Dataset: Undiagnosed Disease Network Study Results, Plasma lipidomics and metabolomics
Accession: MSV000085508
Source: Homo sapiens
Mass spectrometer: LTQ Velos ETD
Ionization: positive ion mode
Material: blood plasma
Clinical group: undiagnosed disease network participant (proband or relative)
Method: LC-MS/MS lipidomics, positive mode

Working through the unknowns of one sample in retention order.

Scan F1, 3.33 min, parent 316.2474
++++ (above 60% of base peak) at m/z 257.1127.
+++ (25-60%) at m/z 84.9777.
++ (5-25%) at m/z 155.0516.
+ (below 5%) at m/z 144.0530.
Tentative composition C17H34NO4+. This scan alone may not settle the call. Much of the strong signal is not assigned to this ion.

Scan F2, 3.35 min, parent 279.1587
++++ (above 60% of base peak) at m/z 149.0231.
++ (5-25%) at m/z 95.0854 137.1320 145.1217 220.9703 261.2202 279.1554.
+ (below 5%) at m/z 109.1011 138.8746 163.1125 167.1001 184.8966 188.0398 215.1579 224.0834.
Ion C16H23O4+, likely [M+H]+ of C16H22O4; structure open. Likely class: Benzene and substituted derivatives. Confidence 0.92.
Ranked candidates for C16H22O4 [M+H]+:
- Dibutyl phthalate, CCCCOC(=O)c1ccccc1C(=O)OCCCC, p=0.30
- Diisobutyl phthalate, CC(C)COC(=O)c1ccccc1C(=O)OCC(C)C, p=0.11
- MEHP, CCCCC(CC)COC(=O)c1ccccc1C(=O)O, p=0.08
- Octyl hydrogen phthalate, CCCCCCCCOC(=O)c1ccccc1C(=O)O, p=0.05
- something else, p=0.46
Annotated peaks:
- 95.0854 C7H11+
- 137.1320 C10H17+
- 145.1217 C8H17O2+
- 149.0231 C8H5O3+
- 279.1554 C16H23O4+ precursor

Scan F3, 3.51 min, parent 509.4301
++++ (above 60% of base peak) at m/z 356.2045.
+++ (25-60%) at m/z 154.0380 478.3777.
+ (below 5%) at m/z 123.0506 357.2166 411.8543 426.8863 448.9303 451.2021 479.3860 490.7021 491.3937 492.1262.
Tentative composition C30H57N2O4+. This scan alone may not settle the call.

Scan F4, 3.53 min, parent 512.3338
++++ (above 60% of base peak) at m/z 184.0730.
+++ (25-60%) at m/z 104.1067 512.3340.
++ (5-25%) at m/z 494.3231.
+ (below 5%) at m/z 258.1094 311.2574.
Tentatively the lipid LPC 16:0;O (C24H50NO8P, [M+H]+). Confidence 0.99.
Annotated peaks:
- 104.1067 C5H14NO+
- 184.0730 C5H15NO4P+
- 494.3231 C24H49NO7P+ (H2O lost)
- 512.3340 C24H51NO8P+ precursor

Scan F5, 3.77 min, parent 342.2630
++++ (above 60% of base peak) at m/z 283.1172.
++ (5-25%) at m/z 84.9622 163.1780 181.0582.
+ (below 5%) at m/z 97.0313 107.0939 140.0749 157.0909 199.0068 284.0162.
Tentative composition C19H36NO4+. This scan alone may not settle the call. Much of the strong signal is not assigned to this ion.

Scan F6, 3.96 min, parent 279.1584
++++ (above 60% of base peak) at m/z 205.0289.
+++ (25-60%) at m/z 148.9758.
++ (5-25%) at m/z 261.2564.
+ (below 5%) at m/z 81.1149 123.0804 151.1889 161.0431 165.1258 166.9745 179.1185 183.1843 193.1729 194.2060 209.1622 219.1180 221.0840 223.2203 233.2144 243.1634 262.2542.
Tentative composition C16H23O4+. This scan alone may not settle the call. Much of the strong signal is not assigned to this ion.

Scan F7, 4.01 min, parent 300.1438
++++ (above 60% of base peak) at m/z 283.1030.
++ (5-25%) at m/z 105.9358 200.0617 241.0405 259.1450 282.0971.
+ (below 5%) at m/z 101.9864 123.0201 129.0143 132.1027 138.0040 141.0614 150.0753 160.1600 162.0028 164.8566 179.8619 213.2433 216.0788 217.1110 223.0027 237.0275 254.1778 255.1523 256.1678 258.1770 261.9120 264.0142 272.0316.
Tentative composition C14H22NO6+. May be an in-source fragment.

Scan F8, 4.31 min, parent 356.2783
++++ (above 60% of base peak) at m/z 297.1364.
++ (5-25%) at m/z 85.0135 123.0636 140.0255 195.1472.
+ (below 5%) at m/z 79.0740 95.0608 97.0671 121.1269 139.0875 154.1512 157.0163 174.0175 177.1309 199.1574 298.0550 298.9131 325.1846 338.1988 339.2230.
Tentative composition C20H38NO4+. This scan alone may not settle the call. Much of the strong signal is not assigned to this ion.
